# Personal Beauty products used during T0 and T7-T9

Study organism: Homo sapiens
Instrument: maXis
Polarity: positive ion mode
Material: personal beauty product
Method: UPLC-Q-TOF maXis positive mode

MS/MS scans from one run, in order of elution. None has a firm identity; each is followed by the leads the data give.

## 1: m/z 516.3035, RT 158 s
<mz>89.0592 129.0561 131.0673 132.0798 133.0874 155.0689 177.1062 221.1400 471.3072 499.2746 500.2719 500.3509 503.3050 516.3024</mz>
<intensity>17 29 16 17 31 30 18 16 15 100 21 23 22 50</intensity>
<ion>"C4H9O2+" "" "" "" "" "C8H11O3+" "" "C10H21O5+" "" "C22H43O12+ loss of NH3" "C21H42NO12+ loss of CH4" "" "" "precursor"</ion>
ID: Ion formula probably C22H46NO12+. A better scan would help confirm this.

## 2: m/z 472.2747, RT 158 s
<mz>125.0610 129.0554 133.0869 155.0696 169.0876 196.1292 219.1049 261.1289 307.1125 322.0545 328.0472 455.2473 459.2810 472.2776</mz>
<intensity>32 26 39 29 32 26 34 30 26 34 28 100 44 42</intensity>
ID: Precursor loses NH3 to 455.2473. Low-mass fragments fit 125.0610 C7H9O2+. Formula: undetermined. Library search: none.

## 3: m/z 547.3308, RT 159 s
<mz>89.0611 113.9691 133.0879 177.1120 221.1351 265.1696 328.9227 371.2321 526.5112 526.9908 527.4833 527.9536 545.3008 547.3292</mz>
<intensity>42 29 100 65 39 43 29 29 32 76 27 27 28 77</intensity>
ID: Ion formula probably C24H51O13+. A better scan would help confirm this. Some main peaks are unassigned, so the spectrum may be mixed.

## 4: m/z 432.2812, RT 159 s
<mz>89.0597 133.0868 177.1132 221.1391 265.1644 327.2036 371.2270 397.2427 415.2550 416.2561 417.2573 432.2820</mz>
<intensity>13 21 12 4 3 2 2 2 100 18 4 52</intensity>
<ion>"C4H9O2+ (*CCOCCO)" "C6H13O3+ (*CCOCCOCCO)" "C8H17O4+ (*CCOCCOCCOCCO)" "" "" "" "" "" "C18H39O10+ loss of NH3" "" "" "precursor"</ion>
ID: Likely Nonaethylene glycol, OCCOCCOCCOCCOCCOCCOCCOCCOCCO (C18H38O10, [M+NH4]+). Likely class: Organooxygen compounds.
Possible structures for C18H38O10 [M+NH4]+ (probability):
  Nonaethylene glycol, OCCOCCOCCOCCOCCOCCOCCOCCOCCO: 0.87
  other: 0.13

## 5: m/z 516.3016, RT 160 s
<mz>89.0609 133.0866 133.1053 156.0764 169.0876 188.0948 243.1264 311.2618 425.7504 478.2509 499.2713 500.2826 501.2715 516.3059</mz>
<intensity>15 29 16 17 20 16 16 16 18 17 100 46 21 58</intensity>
<ion>"C4H9O2+" "C6H13O3+" "" "" "" "" "" "" "" "" "C22H43O12+ loss of NH3" "" "" "precursor"</ion>
ID: Ion formula probably C22H46NO12+. A better scan would help confirm this.

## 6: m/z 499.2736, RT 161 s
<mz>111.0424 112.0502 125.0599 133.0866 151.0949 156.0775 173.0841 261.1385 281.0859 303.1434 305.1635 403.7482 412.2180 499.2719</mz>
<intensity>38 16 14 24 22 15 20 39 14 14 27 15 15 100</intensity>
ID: Ion formula probably C22H43O12+. Another ion of the same compound would help confirm this. Some main peaks are unassigned, so the spectrum may be mixed.

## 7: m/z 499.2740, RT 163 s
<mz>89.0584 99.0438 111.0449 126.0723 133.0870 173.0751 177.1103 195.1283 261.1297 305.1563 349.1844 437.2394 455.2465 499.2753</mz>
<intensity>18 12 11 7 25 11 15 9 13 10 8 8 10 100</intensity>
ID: Ion formula probably C22H43O12+. Another ion of the same compound would help confirm this.

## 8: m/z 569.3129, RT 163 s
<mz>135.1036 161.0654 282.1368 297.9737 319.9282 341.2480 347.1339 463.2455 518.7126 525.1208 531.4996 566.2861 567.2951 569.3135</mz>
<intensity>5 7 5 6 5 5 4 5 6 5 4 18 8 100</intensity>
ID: Ion formula probably C24H50NaO13+. Another ion of the same compound would help confirm this.

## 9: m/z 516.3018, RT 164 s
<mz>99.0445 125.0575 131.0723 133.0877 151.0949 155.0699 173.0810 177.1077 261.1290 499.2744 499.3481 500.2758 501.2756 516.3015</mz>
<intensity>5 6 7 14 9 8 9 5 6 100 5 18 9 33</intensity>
<ion>"C5H7O2+" "" "" "" "C6H15O4+" "C8H11O3+" "C8H13O4+" "" "C19H17O+" "C22H43O12+ loss of NH3" "" "" "" "precursor"</ion>
ID: Ion C22H46NO12+, likely [M+NH4]+ of C22H42O12; structure open.
Possible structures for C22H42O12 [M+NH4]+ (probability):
  OCCOCCOCCOCCOC1COC2C(OCCOCCOCCOCCO)COC12: 0.46
  O=C(CCCCC(=O)OCCOCCOCCOCCO)OCCOCCOCCOCCO: 0.07
  other: 0.47

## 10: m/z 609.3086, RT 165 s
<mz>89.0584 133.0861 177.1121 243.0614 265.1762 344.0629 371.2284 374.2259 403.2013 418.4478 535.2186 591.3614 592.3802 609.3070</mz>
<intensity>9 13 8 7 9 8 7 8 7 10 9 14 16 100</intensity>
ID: Low-mass fragments fit 89.0584 C4H9O2+. Often a marker: 89.0584 (polyethylene glycol unit); isomers are possible. Formula: undetermined. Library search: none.

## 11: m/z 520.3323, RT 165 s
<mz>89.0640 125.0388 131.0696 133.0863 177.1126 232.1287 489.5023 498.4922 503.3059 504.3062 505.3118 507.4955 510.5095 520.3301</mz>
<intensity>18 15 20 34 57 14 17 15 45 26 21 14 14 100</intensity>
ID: Likely undecaethylene glycol, OCCOCCOCCOCCOCCOCCOCCOCCOCCOCCOCCO (C22H46O12, [M+NH4]+).

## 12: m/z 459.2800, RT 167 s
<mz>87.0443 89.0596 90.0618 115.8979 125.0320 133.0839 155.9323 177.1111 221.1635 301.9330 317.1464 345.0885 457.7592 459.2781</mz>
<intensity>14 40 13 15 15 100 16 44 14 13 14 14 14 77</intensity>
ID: Ion formula C20H43O11+; adduct and structure open. Some main peaks are unassigned, so the spectrum may be mixed.

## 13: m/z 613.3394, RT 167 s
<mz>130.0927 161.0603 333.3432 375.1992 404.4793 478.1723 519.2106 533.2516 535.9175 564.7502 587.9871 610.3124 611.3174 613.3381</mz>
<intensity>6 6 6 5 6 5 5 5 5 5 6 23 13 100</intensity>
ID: Ion formula probably C26H54NaO14+. Another ion of the same compound would help confirm this.

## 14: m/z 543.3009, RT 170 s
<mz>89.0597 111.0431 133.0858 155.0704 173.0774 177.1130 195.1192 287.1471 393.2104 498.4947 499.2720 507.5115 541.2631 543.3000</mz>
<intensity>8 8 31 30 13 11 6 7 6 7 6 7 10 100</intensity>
<ion>"C4H9O2+" "C6H7O2+" "C6H13O3+" "C8H11O3+" "" "C8H17O4+" "" "C14H23O6+" "C18H33O9+" "" "C22H43O12+ loss of C2H4O" "" "" "precursor"</ion>
ID: Ion formula probably C24H47O13+.
Possible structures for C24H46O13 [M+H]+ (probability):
  O=C(O)CCCCC(=O)OCCOCCOCCOCCOCCOCCOCCOCCOCCO: 0.14
  CC(=O)OCCOCCOCCOCCOCCOCCOCCOCCOCCOCCOC(C)=O: 0.07
  other: 0.79

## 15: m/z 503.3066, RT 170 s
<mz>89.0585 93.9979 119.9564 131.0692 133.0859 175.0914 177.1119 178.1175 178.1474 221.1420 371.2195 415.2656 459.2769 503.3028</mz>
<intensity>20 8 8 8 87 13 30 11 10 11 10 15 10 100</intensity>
<ion>"C4H9O2+ (*CCOCCO)" "" "" "C6H11O3+" "C6H13O3+ (*CCOCCOCCO)" "" "C8H17O4+ (*CCOCCOCCOCCO)" "" "" "" "" "" "C20H43O11+ loss of C2H4O" "precursor"</ion>
ID: Likely undecaethylene glycol, OCCOCCOCCOCCOCCOCCOCCOCCOCCOCCOCCO (C22H46O12, [M+H]+). Likely class: Organooxygen compounds.
Possible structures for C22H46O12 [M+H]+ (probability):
  undecaethylene glycol, OCCOCCOCCOCCOCCOCCOCCOCCOCCOCCOCCO: 0.83
  other: 0.17

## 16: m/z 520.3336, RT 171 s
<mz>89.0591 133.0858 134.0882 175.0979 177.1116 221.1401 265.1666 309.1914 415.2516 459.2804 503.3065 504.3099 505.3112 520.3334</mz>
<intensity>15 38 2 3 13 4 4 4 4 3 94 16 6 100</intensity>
<ion>"C4H9O2+ (*CCOCCO)" "C6H13O3+ (*CCOCCOCCO)" "" "" "C8H17O4+ (*CCOCCOCCOCCO)" "" "" "" "C18H39O10+ (*OCCOCCOCCOCCOCCOCCOCCOCCOCCO)" "" "C22H47O12+ loss of NH3" "" "" "precursor"</ion>
ID: Likely undecaethylene glycol, OCCOCCOCCOCCOCCOCCOCCOCCOCCOCCOCCO (C22H46O12, [M+NH4]+). Likely class: Organooxygen compounds.
Possible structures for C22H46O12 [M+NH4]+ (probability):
  undecaethylene glycol, OCCOCCOCCOCCOCCOCCOCCOCCOCCOCCOCCO: 0.85
  other: 0.15

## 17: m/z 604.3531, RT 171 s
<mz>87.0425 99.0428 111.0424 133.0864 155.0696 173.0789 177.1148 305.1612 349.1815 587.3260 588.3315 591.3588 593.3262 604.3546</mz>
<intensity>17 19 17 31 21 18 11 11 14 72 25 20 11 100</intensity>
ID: Precursor loses NH3 to 587.3260. Formula: undetermined. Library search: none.

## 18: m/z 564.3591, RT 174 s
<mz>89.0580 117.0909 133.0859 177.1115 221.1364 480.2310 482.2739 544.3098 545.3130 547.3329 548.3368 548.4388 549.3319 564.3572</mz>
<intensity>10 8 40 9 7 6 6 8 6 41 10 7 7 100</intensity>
<ion>"" "C6H13O2+" "C6H13O3+ (*CCOCCOCCO)" "C8H17O4+ (*CCOCCOCCOCCO)" "C10H21O5+ (*CCOCCOCCOCCOCCO)" "" "" "" "" "C24H51O13+ loss of NH3" "" "" "" "precursor"</ion>
ID: Likely dodecaethylene glycol, OCCOCCOCCOCCOCCOCCOCCOCCOCCOCCOCCOCCO (C24H50O13, [M+NH4]+). Likely class: Organooxygen compounds.
Possible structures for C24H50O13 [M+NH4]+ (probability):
  dodecaethylene glycol, OCCOCCOCCOCCOCCOCCOCCOCCOCCOCCOCCOCCO: 0.83
  other: 0.17

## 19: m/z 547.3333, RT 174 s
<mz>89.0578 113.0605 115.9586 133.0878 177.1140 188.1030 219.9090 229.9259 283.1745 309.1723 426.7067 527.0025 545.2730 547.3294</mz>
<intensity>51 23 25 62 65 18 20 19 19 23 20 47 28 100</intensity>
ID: Ion formula probably C24H51O13+. A better scan would help confirm this. Some main peaks are unassigned, so the spectrum may be mixed.

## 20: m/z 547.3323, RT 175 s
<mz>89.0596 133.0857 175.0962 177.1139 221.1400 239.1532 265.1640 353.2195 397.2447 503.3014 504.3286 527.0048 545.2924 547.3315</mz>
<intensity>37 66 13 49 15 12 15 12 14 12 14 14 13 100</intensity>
<ion>"C4H9O2+" "C6H13O3+" "C8H15O4+" "" "C10H21O5+" "" "C12H25O6+" "C16H33O8+" "C18H37O9+" "C22H47O12+ loss of C2H4O" "" "" "" "precursor"</ion>
ID: [M+H]+ of C24H50O13; best candidate, uncertain: dodecaethylene glycol, OCCOCCOCCOCCOCCOCCOCCOCCOCCOCCOCCOCCO. Likely class: Organooxygen compounds.
Possible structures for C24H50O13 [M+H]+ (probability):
  dodecaethylene glycol, OCCOCCOCCOCCOCCOCCOCCOCCOCCOCCOCCOCCO: 0.52
  OCCOCCOCCOCCOCCOCCCCOCCOCCOCCOCCOCCOO: 0.16
  other: 0.32

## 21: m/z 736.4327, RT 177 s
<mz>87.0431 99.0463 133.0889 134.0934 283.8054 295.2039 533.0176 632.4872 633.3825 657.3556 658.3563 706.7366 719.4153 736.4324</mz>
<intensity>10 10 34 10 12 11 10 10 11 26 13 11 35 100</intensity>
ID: Low-mass fragments fit 87.0431 C4H7O2+. Formula: undetermined. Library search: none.

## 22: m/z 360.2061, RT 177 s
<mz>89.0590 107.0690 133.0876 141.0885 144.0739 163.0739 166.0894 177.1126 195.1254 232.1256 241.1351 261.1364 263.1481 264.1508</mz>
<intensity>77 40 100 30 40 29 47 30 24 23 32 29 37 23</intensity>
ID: Low-mass fragments fit 107.0690 C4H11O3+, 89.0590 C4H9O2+. Often a marker: 89.0590 (polyethylene glycol unit); isomers are possible. Formula: undetermined. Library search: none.

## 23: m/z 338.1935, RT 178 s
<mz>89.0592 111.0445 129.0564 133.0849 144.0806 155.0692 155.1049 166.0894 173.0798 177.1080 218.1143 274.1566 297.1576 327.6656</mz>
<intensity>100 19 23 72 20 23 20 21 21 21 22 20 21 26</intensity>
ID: Low-mass fragments fit 144.0806 C10H10N+, 89.0592 C4H9O2+. Often a marker: 89.0592 (polyethylene glycol unit); isomers are possible. Formula: undetermined. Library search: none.

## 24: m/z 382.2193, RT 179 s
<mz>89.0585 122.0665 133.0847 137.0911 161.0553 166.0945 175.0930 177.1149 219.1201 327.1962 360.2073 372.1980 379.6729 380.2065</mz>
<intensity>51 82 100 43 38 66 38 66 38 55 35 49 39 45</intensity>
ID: Low-mass fragments fit 89.0585 C4H9O2+. Often a marker: 89.0585 (polyethylene glycol unit); isomers are possible. Formula: undetermined. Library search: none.

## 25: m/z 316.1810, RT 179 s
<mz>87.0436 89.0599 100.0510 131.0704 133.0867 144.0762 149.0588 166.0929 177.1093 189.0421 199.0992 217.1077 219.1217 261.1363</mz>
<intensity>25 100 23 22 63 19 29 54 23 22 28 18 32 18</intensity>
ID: Low-mass fragments fit 89.0599 C4H9O2+, 87.0436 C4H7O2+. Often a marker: 89.0599 (polyethylene glycol unit); isomers are possible. Formula: undetermined. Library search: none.

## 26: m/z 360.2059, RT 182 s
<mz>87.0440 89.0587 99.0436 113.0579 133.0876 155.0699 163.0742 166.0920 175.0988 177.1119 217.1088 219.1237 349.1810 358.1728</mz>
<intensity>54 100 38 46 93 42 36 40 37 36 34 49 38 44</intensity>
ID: Low-mass fragments fit 89.0587 C4H9O2+, 87.0440 C4H7O2+. Often a marker: 89.0587 (polyethylene glycol unit); isomers are possible. Formula: undetermined. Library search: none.

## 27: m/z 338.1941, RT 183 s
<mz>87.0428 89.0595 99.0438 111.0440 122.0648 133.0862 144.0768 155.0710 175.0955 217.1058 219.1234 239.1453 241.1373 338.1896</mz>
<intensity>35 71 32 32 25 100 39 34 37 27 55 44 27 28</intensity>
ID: Low-mass fragments fit 89.0595 C4H9O2+, 87.0428 C4H7O2+. Often a marker: 89.0595 (polyethylene glycol unit); isomers are possible. Formula candidates: C18H28NO5+ (score 0.10, explains 69%). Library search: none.

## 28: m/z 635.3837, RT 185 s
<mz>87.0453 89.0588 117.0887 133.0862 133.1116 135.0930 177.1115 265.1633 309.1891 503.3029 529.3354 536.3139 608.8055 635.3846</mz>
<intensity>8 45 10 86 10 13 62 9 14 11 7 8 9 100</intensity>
<ion>"C4H7O2+" "C4H9O2+ (*CCOCCO)" "" "C6H13O3+ (*CCOCCOCCO)" "" "" "C8H17O4+ (*CCOCCOCCOCCO)" "C12H25O6+ (*CCOCCOCCOCCOCCOCCO)" "C14H29O7+ (*CCOCCOCCOCCOCCOCCOCCO)" "C22H47O12+ (*OCCOCCOCCOCCOCCOCCOCCOCCOCCOCCOCCO)" "" "" "" "precursor"</ion>
ID: Likely HO-PEG14-OH, OCCOCCOCCOCCOCCOCCOCCOCCOCCOCCOCCOCCOCCOCCO (C28H58O15, [M+H]+). Likely class: Organooxygen compounds.
Possible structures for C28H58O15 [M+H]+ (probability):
  HO-PEG14-OH, OCCOCCOCCOCCOCCOCCOCCOCCOCCOCCOCCOCCOCCOCCO: 0.83
  other: 0.17

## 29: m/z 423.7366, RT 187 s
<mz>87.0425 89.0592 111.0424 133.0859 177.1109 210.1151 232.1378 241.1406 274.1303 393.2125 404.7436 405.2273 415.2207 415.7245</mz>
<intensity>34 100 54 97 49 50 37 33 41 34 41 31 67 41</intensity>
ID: Low-mass fragments fit 89.0592 C4H9O2+, 87.0425 C4H7O2+. Often a marker: 89.0592 (polyethylene glycol unit); isomers are possible. Formula: undetermined. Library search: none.
